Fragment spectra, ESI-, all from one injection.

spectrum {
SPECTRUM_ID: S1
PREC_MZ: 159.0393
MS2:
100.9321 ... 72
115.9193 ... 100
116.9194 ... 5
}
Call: Likely inorganic or metal-containing ion. The spectrum may be mixed. RT = 1045 s CE 21.5.

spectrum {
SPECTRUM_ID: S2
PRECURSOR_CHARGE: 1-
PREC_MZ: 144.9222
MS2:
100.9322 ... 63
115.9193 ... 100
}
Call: Likely inorganic or metal-containing ion. RT = 1046 s CE 21.5.

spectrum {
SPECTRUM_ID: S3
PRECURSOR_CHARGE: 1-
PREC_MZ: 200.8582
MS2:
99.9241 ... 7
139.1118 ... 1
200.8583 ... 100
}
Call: Likely inorganic or metal-containing ion. A better scan would help confirm this. RT = 1046 s CE 21.5.

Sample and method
Species: Solanum lycopersicum
Instrument: Thermo Q Exactive Plus Orbitrap
Study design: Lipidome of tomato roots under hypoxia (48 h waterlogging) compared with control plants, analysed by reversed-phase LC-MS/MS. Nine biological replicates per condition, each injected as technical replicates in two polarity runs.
This injection: treatment: hypoxia (48 h waterlogging); extract: isopropanol/chloroform/methanol lipid extraction; method: C30 reversed phase, negative mode; strain: Moneymaker; material: roots
Title: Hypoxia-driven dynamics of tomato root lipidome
